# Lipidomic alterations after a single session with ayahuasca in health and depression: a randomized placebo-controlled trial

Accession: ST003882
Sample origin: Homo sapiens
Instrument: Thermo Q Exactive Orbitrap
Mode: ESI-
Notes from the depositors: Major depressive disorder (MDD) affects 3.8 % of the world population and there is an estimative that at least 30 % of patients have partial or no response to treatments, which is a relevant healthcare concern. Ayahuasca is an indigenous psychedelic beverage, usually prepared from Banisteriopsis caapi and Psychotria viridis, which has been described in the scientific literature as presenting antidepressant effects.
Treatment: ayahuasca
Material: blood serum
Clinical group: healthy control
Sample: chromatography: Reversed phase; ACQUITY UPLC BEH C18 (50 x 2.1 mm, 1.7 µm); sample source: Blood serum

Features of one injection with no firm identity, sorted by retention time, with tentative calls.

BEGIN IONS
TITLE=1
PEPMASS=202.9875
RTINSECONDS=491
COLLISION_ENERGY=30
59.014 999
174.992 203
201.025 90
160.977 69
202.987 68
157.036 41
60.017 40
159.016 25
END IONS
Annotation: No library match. No formula scored well. Losses from the precursor: CO to 174.992. Small ions: 59.014 C2H3O2-.

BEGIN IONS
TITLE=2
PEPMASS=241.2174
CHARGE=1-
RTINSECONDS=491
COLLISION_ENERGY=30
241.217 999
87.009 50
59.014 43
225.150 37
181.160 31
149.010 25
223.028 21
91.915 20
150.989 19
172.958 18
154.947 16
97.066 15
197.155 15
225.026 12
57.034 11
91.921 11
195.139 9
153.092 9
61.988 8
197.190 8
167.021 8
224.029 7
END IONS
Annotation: Tentative composition C15H29O2-.

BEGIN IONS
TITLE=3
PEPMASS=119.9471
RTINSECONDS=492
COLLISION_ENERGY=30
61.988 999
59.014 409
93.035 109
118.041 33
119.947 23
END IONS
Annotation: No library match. No formula scored well.

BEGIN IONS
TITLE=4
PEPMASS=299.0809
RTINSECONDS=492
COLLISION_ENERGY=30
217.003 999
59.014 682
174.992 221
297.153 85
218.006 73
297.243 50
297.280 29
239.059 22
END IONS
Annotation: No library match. Candidate ion formulas, none certain: C10H19O8S-, score 0.32. Small ions: 59.014 C2H3O2-. The spectrum may be mixed.

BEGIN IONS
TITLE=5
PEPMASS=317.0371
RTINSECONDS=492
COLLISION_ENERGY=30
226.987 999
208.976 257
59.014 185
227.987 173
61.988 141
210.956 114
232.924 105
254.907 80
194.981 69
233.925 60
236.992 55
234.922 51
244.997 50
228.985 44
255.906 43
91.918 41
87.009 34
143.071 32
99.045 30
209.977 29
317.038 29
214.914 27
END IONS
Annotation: Likely inorganic or metal-containing ion. Confidence 0.80.

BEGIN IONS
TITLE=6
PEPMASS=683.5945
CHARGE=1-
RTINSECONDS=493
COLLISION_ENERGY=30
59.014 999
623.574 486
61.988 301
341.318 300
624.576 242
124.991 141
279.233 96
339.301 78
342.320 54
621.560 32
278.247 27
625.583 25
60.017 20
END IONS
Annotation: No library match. Candidate ion formulas, none certain: C40H79N2O6-, score 0.80. If C40H79N2O6-: fragment formulas: 623.574 C38H75N2O4-, 341.318 C20H41N2O2-, 339.301 C20H39N2O2-, 279.233 C18H31O2-, 59.014 C2H3O2-. Losses from the precursor: C2H4O2 to 623.574.

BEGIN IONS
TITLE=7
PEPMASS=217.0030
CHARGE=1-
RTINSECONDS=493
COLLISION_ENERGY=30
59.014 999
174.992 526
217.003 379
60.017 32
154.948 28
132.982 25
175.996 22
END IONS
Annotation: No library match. No formula scored well. Losses from the precursor: C2H2O to 174.992. Small ions: 59.014 C2H3O2-.

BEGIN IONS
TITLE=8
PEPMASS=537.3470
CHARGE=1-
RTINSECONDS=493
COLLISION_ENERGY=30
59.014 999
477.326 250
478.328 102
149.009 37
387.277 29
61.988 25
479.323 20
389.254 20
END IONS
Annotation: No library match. No formula scored well. Losses from the precursor: C2H4O2 to 477.326. Small ions: 59.014 C2H3O2-.

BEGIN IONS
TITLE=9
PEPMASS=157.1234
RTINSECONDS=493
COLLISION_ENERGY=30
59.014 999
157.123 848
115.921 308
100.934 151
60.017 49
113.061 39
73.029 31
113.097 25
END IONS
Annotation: C9H17O2-; most likely C9H18O2 as [M-H]-. No structure assigned. Confidence 0.74.
Peaks:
  59.014 = C2H3O2-
  157.123 = C9H17O2- precursor

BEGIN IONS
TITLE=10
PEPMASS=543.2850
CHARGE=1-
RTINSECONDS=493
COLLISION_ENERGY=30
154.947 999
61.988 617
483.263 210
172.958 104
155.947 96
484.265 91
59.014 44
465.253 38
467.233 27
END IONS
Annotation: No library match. Candidate ion formulas, none certain: C27H48N2O3PS2-, score 0.72. Losses from the precursor: C2H4O2 to 483.263.

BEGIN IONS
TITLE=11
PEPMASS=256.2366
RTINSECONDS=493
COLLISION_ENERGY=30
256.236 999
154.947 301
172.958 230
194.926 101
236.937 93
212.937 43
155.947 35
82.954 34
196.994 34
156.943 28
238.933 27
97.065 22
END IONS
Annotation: Likely inorganic or metal-containing ion. Confidence 0.80.

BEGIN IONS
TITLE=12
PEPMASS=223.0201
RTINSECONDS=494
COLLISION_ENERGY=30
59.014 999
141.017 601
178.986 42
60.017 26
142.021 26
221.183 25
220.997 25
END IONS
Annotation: Likely salt cluster ion: C6H9O6Na2-. Confidence 0.97.

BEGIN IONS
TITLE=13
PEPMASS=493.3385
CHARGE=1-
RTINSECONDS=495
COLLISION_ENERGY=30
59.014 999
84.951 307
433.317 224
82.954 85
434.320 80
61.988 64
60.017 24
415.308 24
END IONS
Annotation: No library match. No formula scored well. Losses from the precursor: C2H4O2 to 433.317. Small ions: 59.014 C2H3O2-.

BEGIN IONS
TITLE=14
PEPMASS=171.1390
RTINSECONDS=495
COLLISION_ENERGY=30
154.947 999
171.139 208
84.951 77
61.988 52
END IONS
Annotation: C10H19O2-; most likely C10H20O2 as [M-H]-. No structure assigned. Some main peaks are unassigned, so the spectrum may be mixed.

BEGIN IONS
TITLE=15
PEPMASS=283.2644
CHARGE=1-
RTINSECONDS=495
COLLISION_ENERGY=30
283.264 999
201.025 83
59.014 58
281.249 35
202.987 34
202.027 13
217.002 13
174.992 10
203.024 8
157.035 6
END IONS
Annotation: C18H35O2-; most likely C18H36O2 as [M-H]-. No structure assigned.

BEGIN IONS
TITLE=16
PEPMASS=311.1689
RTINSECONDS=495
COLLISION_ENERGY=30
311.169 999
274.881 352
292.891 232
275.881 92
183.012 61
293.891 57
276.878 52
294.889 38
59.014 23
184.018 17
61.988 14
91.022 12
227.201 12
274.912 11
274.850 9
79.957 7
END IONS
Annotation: C17H27O3S-; most likely C17H28O3S as [M-H]-. No structure assigned.

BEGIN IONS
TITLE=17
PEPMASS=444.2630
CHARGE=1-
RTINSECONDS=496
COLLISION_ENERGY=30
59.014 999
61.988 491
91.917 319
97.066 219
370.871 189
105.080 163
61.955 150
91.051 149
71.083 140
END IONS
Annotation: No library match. No formula scored well. Small ions: 97.066 C6H9O-, 59.014 C2H3O2-.

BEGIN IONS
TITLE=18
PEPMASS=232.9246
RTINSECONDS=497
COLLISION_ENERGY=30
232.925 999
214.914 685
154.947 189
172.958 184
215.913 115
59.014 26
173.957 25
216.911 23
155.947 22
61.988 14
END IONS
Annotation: Likely inorganic or metal-containing ion. Confidence 0.80.

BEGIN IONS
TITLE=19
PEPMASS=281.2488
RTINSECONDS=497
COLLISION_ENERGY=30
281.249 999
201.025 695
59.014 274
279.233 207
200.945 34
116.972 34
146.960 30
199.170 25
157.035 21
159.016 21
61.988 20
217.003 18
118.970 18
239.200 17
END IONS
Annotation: Tentative composition C18H33O2-.

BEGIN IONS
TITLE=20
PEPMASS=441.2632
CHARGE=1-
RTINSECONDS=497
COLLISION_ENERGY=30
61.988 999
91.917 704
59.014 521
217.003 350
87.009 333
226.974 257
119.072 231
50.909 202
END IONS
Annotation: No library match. No formula scored well. Small ions: 119.072 C5H11O3-, 87.009 C3H3O3-, 59.014 C2H3O2-.

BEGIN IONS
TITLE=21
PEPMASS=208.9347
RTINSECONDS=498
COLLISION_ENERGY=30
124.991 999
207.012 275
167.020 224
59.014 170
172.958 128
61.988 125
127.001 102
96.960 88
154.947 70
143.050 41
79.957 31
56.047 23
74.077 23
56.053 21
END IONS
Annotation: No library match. No formula scored well. Losses from the precursor: HCl to 172.958.

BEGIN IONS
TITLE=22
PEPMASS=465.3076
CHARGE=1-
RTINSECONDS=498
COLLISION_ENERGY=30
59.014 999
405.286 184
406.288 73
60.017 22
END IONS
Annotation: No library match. Candidate ion formulas, none certain: C23H45O9-, score 0.85. If C23H45O9-: main product ions: 405.286 C21H41O7-, 59.014 C2H3O2-. Losses from the precursor: C2H4O2 to 405.286.
